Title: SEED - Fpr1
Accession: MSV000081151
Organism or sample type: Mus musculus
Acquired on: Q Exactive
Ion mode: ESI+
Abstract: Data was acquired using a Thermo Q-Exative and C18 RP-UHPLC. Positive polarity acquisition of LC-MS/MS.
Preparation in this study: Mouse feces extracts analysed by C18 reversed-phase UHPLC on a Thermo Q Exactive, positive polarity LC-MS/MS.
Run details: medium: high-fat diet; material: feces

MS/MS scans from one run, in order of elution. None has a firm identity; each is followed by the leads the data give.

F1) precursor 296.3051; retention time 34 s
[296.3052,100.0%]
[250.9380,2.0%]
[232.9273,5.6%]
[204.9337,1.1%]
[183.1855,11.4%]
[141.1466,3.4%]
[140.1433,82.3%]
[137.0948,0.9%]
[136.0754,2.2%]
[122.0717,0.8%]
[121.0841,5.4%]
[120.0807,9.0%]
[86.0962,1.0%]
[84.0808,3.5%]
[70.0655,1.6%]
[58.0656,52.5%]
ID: Best ion formula, uncertain: C18H38N3+.

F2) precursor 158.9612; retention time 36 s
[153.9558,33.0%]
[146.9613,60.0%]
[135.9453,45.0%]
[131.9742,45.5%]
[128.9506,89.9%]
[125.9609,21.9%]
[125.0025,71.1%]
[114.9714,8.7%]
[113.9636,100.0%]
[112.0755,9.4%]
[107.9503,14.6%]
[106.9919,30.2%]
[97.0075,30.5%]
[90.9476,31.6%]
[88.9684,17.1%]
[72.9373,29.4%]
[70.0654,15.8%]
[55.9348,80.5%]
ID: Reads as inorganic or metal-containing ion.

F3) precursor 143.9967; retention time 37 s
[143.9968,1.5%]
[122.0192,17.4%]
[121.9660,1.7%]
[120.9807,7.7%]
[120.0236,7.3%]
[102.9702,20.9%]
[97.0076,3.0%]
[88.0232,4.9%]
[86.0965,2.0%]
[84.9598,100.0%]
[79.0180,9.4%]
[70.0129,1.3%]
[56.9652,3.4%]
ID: Reads as inorganic or metal-containing ion. A better scan would help confirm this.

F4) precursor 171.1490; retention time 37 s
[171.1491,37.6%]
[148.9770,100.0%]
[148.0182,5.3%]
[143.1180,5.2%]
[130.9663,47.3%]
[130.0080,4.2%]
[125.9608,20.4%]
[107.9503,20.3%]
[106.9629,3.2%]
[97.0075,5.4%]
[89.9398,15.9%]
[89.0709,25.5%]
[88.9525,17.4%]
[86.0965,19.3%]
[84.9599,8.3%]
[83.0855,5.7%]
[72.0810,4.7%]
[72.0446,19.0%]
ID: Peaks explained: 89.0709 C3H9N2O+, 86.0965 C5H12N+, 83.0855 C6H11+, 72.0446 C3H6NO+. Best ion formula, uncertain: C9H19N2O+. Some main peaks are unassigned, so the spectrum may be mixed.

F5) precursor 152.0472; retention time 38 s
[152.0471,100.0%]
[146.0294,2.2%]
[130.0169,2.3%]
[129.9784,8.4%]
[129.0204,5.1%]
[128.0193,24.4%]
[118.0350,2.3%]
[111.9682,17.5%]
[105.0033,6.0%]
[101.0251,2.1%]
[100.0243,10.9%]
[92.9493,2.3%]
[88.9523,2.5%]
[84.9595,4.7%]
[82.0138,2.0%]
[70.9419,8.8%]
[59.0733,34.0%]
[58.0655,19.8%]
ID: Fragments with one fitting formula: 58.0655 C3H8N+.

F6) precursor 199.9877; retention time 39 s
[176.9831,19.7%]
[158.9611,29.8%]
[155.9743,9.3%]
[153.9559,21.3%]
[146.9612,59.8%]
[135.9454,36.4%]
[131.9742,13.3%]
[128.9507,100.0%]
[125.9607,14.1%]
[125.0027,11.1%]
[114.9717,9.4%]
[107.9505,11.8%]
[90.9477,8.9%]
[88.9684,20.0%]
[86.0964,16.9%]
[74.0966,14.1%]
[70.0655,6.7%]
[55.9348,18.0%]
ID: Reads as inorganic or metal-containing ion.

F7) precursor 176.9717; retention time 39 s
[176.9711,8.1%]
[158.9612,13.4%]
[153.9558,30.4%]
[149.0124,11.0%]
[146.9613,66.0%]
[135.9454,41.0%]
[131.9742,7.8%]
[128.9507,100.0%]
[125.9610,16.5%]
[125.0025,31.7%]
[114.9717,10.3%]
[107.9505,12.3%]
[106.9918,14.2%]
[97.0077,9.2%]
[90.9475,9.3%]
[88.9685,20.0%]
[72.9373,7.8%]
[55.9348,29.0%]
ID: Reads as inorganic or metal-containing ion.

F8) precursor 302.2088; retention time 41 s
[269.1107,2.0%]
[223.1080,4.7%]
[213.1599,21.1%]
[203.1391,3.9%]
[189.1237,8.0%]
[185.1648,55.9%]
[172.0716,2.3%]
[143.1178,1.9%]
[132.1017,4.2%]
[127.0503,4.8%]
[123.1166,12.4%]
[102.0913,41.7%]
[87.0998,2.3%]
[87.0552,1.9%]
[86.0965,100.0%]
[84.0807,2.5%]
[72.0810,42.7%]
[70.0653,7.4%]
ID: Best ion formula, uncertain: C14H28N3O4+.
Chance of each structure for C14H27N3O4 [M+H]+: Leu-Val-Ala, CC(C)CC(N)C(=O)NC(C(=O)NC(C)C(=O)O)C(C)C, p=9%; Leu-Ala-Val, CC(C)CC(N)C(=O)NC(C)C(=O)NC(C(=O)O)C(C)C, p=8%; Ile-Val-Ala, CCC(C)C(N)C(=O)NC(C(=O)NC(C)C(=O)O)C(C)C, p=6%; Val-Leu-Ala, CC(C)CC(NC(=O)C(N)C(C)C)C(=O)NC(C)C(=O)O, p=6%; Val-Ile-Ala, CCC(C)C(NC(=O)C(N)C(C)C)C(=O)NC(C)C(=O)O, p=6%; not listed, p=65%

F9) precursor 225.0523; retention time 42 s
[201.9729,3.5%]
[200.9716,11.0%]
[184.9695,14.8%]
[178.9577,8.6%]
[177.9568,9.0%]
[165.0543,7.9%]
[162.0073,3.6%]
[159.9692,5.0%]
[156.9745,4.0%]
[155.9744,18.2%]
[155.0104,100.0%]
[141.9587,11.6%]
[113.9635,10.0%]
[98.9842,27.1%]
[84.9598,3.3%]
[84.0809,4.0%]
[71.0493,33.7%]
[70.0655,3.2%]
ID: Fragments with one fitting formula: 71.0493 C4H7O+. Formula candidates: C7H14O6P+ (score 0.10, explains 35%).

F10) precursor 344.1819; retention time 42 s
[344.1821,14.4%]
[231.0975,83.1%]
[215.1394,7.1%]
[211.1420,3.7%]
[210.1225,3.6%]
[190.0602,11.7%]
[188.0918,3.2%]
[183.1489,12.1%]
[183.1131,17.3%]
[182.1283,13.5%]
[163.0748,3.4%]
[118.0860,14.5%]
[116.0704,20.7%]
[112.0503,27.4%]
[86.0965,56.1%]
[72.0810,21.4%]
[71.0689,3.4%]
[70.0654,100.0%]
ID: Neutral losses: C6H10O5 to 182.1283. [M+H]+ of C15H25N3O6; a weak lead is Leu-Asp-Pro, CC(C)CC(N)C(=O)NC(CC(=O)O)C(=O)N1CCCC1C(=O)O or something close to it.
Chance of each structure for C15H25N3O6 [M+H]+: Leu-Asp-Pro, CC(C)CC(N)C(=O)NC(CC(=O)O)C(=O)N1CCCC1C(=O)O, p=17%; Ile-Asp-Pro, CCC(C)C(N)C(=O)NC(CC(=O)O)C(=O)N1CCCC1C(=O)O, p=8%; not listed, p=75%

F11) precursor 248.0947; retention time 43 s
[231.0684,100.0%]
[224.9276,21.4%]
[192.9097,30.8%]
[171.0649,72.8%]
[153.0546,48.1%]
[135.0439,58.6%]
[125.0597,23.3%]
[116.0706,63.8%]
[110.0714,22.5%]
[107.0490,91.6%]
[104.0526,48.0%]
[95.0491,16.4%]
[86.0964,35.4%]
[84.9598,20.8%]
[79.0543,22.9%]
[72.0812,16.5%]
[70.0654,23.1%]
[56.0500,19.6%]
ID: Neutral losses: NH3 to 231.0684. Fragments: 231.0684 C10H15O4S+, 171.0649 C8H11O4+, 116.0706 C5H10NO2+, 107.0490 C7H7O+. Best ion formula, uncertain: C10H18NO4S+.

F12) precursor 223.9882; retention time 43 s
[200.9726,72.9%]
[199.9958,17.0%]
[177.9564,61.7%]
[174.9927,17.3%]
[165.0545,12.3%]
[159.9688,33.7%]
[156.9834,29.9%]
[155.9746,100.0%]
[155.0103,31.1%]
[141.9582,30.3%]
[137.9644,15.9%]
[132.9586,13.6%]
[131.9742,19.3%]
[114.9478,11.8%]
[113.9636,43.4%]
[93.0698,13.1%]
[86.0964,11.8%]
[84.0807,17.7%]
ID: Reads as inorganic or metal-containing ion.

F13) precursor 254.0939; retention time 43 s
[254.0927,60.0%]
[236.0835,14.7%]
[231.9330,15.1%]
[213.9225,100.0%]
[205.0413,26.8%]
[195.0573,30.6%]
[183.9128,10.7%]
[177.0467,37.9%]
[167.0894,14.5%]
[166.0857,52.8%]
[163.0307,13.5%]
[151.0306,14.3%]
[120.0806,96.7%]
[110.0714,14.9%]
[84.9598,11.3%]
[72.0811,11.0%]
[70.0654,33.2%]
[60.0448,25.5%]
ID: Neutral losses: H2O to 236.0835, C3H9NO2 to 163.0307. Best ion formula, uncertain: C13H17ClNO2+. This spectrum alone may not be enough to confirm it.
Chance of each structure for C13H16ClNO2 [M+H]+: Cyclohexanone, 2-(2-chlorophenyl)-6-hydroxy-2-(methylamino), CNC1(c2ccccc2Cl)CCCC(O)C1=O, p=17%; 4-Hydroxyketamine, CNC1(c2ccccc2Cl)CC(O)CCC1=O, p=13%; CNC1(c2ccccc2Cl)CCC(O)CC1=O, p=10%; not listed, p=60%

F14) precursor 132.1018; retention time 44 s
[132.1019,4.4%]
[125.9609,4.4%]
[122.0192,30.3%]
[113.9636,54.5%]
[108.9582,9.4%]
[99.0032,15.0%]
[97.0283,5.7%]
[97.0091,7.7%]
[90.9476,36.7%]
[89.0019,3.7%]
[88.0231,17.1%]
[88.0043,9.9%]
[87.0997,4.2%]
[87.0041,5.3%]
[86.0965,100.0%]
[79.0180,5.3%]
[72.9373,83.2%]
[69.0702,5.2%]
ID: Neutral losses: CH2O2 to 86.0965. Assigned ions: 86.0965 C5H12N+, 69.0702 C5H9+. Composition C6H14NO2+; not identified further. Possibly formed in the source. Some main peaks are unassigned, so the spectrum may be mixed.

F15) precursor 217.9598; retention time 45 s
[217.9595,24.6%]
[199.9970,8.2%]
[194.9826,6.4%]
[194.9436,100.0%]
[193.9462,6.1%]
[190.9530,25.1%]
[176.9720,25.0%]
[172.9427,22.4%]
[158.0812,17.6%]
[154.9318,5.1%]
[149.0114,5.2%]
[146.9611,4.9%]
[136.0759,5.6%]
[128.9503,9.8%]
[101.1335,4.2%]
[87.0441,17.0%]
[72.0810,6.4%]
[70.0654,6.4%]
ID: Reads as inorganic or metal-containing ion.

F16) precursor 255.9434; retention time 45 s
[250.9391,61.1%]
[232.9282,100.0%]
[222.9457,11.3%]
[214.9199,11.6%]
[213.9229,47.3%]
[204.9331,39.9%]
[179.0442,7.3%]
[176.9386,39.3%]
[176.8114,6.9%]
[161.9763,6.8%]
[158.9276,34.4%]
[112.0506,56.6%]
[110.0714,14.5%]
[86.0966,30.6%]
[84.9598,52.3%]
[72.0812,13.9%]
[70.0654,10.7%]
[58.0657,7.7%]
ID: Reads as inorganic or metal-containing ion.

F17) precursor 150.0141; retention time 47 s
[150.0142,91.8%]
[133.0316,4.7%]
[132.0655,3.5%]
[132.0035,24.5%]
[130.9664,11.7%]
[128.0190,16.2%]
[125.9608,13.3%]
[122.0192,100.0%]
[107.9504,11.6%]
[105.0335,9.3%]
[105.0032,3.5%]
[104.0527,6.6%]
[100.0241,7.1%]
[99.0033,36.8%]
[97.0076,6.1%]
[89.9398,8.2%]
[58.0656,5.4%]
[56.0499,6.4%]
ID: Neutral losses: H2O to 132.0035, CO to 122.0192.

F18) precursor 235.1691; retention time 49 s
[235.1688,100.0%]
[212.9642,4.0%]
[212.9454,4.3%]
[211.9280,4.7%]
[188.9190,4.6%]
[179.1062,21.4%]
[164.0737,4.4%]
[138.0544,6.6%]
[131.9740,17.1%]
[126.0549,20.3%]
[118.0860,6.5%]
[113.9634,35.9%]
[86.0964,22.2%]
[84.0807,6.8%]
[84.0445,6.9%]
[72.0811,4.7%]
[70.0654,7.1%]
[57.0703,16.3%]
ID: Neutral losses: C4H8 to 179.1062. Fragments with one fitting formula: 86.0964 C5H12N+, 70.0654 C4H8N+, 57.0703 C4H9+. Commonly read as 86.0964 (leucine or isoleucine immonium), 70.0654 (proline immonium), though other structures fit.

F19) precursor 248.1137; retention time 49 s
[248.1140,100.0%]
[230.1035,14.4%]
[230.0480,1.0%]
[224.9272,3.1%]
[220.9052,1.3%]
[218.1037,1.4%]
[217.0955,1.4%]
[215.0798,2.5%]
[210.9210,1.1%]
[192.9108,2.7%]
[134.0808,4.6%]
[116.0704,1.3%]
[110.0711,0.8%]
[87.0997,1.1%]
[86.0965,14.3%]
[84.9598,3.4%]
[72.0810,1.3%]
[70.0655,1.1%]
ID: Neutral losses: H2O to 230.1035. Best ion formula, uncertain: C10H18NO6+. A better scan would help confirm this.

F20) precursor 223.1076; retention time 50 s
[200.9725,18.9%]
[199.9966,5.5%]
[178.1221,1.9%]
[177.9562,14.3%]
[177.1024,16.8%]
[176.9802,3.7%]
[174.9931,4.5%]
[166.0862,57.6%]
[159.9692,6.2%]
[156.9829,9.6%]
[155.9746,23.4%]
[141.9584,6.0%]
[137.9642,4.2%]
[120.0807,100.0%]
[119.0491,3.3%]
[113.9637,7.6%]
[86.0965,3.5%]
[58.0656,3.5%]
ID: Neutral losses: CH2O2 to 177.1024. [M+H]+ of C11H14N2O3; probably Glycyl-phenylalanine, NCC(=O)NC(Cc1ccccc1)C(=O)O or a near isomer. Class: Carboxylic acids and derivatives.
Chance of each structure for C11H14N2O3 [M+H]+: Glycyl-phenylalanine, NCC(=O)NC(Cc1ccccc1)C(=O)O, p=87%; not listed, p=13%

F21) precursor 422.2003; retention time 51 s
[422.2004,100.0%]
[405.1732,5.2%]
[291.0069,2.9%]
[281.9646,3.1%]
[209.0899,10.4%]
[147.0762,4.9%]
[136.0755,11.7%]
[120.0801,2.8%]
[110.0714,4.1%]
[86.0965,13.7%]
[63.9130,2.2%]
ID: Neutral losses: NH3 to 405.1732. Best ion formula, uncertain: C17H29N5NaO6+. A better scan would help confirm this.

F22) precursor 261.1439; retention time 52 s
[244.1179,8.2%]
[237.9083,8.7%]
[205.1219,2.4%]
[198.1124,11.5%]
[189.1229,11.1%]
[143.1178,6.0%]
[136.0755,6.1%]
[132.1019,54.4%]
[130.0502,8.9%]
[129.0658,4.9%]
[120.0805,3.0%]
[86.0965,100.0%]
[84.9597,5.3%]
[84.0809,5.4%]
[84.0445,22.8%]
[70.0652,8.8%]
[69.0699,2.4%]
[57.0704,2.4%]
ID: Neutral losses: C5H7NO3 to 132.1019. Peaks explained: 132.1019 C6H14NO2+, 86.0965 C5H12N+. [M+H]+ of C11H20N2O5; a weak lead is gamma-Glutamylleucine, CC(C)CC(NC(=O)CCC(N)C(=O)O)C(=O)O or something close to it. Class: Carboxylic acids and derivatives.
Chance of each structure for C11H20N2O5 [M+H]+: gamma-Glutamylleucine, CC(C)CC(NC(=O)CCC(N)C(=O)O)C(=O)O, p=56%; gamma-Glu-Ile, CCC(C)C(NC(=O)CCC(N)C(=O)O)C(=O)O, p=15%; 2-[[(4S)-4-amino-4-carboxybutanoyl]amino]hexanoic acid, CCCCC(NC(=O)CCC(N)C(=O)O)C(=O)O, p=8%; not listed, p=21%

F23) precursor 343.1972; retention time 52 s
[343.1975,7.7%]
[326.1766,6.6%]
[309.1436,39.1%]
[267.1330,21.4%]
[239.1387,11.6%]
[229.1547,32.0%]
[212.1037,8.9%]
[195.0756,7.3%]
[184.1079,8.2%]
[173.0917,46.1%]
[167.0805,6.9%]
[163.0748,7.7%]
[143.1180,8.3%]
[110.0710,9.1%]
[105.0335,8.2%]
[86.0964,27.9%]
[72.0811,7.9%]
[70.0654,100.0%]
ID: [M+H]+ of C15H26N4O5; a weak lead is Asn-Pro-Ile, CCC(C)C(NC(=O)C1CCCN1C(=O)C(N)CC(N)=O)C(=O)O or something close to it.
Chance of each structure for C15H26N4O5 [M+H]+: Asn-Pro-Ile, CCC(C)C(NC(=O)C1CCCN1C(=O)C(N)CC(N)=O)C(=O)O, p=14%; Asn-Pro-Leu, CC(C)CC(NC(=O)C1CCCN1C(=O)C(N)CC(N)=O)C(=O)O, p=8%; not listed, p=78%

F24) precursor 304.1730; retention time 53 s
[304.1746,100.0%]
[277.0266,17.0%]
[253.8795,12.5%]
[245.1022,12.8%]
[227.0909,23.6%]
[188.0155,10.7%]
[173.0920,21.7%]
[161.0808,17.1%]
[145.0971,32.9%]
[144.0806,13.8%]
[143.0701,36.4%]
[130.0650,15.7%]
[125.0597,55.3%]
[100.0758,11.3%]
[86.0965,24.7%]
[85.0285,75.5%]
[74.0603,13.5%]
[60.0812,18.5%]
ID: A weak lead: CAR 7:1;O2, C14H25NO6, [M+H]+.

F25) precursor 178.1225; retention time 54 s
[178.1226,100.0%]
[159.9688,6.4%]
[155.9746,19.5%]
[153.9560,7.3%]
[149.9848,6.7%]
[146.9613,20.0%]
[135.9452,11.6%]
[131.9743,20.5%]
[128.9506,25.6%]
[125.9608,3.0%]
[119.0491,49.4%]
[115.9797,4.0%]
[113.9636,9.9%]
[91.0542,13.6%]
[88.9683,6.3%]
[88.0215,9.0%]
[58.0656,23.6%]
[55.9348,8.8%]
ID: Neutral losses: C3H9N to 119.0491. C11H16NO+; most likely C11H16NO as [M]+. No structure assigned.
